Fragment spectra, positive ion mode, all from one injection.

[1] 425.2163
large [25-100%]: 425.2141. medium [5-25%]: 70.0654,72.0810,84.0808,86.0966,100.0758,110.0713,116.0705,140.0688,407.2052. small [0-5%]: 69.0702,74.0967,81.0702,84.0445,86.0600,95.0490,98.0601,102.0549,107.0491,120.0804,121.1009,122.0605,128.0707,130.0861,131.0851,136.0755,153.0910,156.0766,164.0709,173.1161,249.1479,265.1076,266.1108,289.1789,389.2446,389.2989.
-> Losses from the precursor: H2O to 407.2052. By mass alone: 156.0766 C6H10N3O2+, 131.0851 C10H11+, 128.0707 C6H10NO2+, 122.0605 C7H8NO+, 120.0804 C8H10N+, 116.0705 C5H10NO2+, 102.0549 C4H8NO2+, 86.0966 C5H12N+, 86.0600 C4H8NO+, 84.0808 C5H10N+, 84.0445 C4H6NO+, 81.0702 C6H9+, 74.0967 C4H12N+, 72.0810 C4H10N+, 70.0654 C4H8N+, 69.0702 C5H9+. Possible markers: 86.0966 (leucine or isoleucine immonium), 84.0808 (lysine or pipecolate immonium), 70.0654 (proline immonium). Retention 140 s.

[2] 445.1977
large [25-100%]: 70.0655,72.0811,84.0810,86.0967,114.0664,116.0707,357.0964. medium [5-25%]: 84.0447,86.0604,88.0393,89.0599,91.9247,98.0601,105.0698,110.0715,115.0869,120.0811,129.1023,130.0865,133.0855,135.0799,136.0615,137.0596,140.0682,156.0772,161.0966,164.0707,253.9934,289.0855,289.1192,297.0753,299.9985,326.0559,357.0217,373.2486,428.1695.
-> By mass alone: 130.0865 C6H12NO2+, 129.1023 C6H13N2O+, 120.0811 C8H10N+, 116.0707 C5H10NO2+, 115.0869 C5H11N2O+, 105.0698 C8H9+, 89.0599 C4H9O2+, 88.0393 C3H6NO2+, 86.0967 C5H12N+, 86.0604 C4H8NO+, 84.0810 C5H10N+, 84.0447 C4H6NO+, 72.0811 C4H10N+, 70.0655 C4H8N+. Possible markers: 86.0967 (leucine or isoleucine immonium), 84.0810 (lysine or pipecolate immonium), 70.0655 (proline immonium). Ranked ion formulas (unconfirmed): C24H25N6O3+ 0.16. Retention 140 s.

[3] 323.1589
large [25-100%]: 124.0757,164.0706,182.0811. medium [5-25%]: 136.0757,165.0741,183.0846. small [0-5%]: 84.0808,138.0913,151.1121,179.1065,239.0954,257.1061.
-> Tentative composition C16H23N2O5+. (p = 0.51). Retention 140 s.
Peak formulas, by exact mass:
  182.0811 C9H12NO3+ (C7H11NO2 lost)
  164.0706 C9H10NO2+ (C7H13NO3 lost)
  136.0757 C8H10NO+ (C8H13NO4 lost)
  124.0757 C7H10NO+ (C9H13NO4 lost)

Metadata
Sample origin: Mus musculus
MS platform: Q Exactive
Study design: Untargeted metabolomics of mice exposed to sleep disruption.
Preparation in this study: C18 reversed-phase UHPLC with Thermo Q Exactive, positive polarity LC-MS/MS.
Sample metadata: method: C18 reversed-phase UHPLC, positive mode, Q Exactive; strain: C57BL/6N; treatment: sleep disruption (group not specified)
Study: ONR MouseStudy
Accession: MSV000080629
